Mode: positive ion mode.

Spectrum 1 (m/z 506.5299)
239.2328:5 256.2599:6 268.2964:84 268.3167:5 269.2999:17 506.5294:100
Composition C34H68NO+; not identified further. Some main peaks are unassigned, so the spectrum may be mixed. Observed at 767 s.

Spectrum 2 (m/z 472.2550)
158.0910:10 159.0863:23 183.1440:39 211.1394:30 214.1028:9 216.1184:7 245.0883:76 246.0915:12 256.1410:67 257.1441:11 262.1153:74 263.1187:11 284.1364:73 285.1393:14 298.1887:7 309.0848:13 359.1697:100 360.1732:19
C24H34N5O5+; most likely C24H33N5O5 as [M+H]+. No structure assigned. Likely class: Polypeptides. Estimated probability 0.96. Observed at 294 s.
Assigned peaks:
- 284.1364: C13H20N2O5+•
- 262.1153: C8H16N5O5+
- 256.1410: C10H18N5O3+
- 245.0883: C8H13N4O5+
- 211.1394: C6H19N4O4+
Candidates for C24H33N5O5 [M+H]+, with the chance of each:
- 0.05 CC(C)CC(N)C(=O)N1CCCC1C(=O)NC(Cc1c[nH]c2ccccc12)C(=O)NCC(=O)O (in silico)
- 0.05 CCC(C)C(N)C(=O)N1CCCC1C(=O)NC(Cc1c[nH]c2ccccc12)C(=O)NCC(=O)O (in silico)
- 0.90 something else

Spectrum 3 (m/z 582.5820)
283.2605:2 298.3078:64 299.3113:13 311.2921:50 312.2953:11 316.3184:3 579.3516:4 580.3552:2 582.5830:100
Composition C37H76NO3+; not identified further. Observed at 741 s.

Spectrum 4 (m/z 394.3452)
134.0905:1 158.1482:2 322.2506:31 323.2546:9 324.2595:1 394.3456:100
Tentative composition C28H44N+. A better scan would help confirm this. Observed at 804 s.

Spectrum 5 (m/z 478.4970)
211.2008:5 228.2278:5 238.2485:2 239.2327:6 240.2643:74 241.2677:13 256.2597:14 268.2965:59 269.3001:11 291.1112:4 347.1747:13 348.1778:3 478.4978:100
Tentative composition C32H64NO+. Some main peaks are unassigned, so the spectrum may be mixed. Observed at 761 s.

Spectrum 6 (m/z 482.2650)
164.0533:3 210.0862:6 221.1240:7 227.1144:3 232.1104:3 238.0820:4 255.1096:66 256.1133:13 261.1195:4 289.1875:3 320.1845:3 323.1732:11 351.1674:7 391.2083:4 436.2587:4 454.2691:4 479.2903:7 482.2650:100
Tentative composition C27H36N3O5+. Estimated probability 0.56. Observed at 463 s.
Assigned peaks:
- 482.2650: precursor
- 454.2691: C26H36N3O4+ (loss of CO)
- 436.2587: C26H34N3O3+ (loss of CH2O2)
- 323.1732: C17H25NO5+•
- 255.1096: C12H17NO5+•
- 238.0820: C10H12N3O4+

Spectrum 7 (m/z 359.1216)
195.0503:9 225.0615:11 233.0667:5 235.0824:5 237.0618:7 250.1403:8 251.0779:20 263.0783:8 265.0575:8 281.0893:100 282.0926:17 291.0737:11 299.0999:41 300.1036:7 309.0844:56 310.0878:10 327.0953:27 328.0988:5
C18H19N2O6+; most likely C18H18N2O6 as [M+H]+. No structure assigned. Observed at 317 s.

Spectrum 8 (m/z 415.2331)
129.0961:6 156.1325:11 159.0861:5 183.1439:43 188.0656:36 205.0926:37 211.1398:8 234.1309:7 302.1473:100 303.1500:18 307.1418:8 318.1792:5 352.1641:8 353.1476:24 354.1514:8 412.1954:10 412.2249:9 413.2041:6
Composition C22H31N4O4+; not identified further. Observed at 305 s.

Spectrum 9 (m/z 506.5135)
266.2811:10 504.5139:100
Likely inorganic or metal-containing ion. Estimated probability 0.80. Observed at 809 s.

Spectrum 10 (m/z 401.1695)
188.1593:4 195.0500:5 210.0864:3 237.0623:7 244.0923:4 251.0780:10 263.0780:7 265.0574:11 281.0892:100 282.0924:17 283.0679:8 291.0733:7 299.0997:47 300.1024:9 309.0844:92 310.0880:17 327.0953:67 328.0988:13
Tentative composition C21H25N2O6+. Observed at 398 s.

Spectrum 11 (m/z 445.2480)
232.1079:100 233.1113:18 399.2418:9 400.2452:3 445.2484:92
Tentative composition C28H33N2O3+. Observed at 416 s.

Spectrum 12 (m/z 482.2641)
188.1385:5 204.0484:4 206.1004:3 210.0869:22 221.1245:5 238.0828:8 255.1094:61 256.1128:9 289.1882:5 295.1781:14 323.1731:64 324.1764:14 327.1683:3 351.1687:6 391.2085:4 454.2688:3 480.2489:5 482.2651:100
Tentative composition C27H36N3O5+. Estimated probability 0.56. Observed at 503 s.
Assigned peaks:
- 482.2651: precursor
- 454.2688: C26H36N3O4+ (loss of CO)
- 323.1731: C17H25NO5+•
- 295.1781: C16H25NO4+•
- 255.1094: C12H17NO5+•
- 238.0828: C10H12N3O4+
- 210.0869: C9H12N3O3+
- 188.1385: C8H18N3O2+

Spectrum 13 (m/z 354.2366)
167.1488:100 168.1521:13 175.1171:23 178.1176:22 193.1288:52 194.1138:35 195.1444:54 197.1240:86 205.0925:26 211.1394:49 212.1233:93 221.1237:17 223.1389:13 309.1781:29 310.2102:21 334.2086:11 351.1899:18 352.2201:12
Tentative composition C18H32N3O4+. A better scan would help confirm this. Some main peaks are unassigned, so the spectrum may be mixed. Observed at 269 s.

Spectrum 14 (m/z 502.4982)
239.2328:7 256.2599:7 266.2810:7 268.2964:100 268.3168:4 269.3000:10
Tentative composition C32H65NNaO+. Another ion of the same compound would help confirm this. Some main peaks are unassigned, so the spectrum may be mixed. Observed at 755 s.

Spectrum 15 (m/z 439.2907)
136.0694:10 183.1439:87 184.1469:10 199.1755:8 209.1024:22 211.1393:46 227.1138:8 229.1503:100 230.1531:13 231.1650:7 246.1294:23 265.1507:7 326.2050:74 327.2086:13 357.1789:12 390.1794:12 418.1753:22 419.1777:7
C22H39N4O5+; most likely C22H38N4O5 as [M+H]+. No structure assigned. Some main peaks are unassigned, so the spectrum may be mixed. Observed at 281 s.

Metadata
Organism or sample type: Aspergillus fumigatus
Mass spectrometer: impact II
Study design: Aspergillus fumigatus CBS144.89 was grown in three different media (AF6, YPD and EG:JM). The design compares metabolite profiles across media.
This injection: medium: YPD; strain: CBS144.89
Dataset: Aspergillus fumigatus CBS144.89 in different media
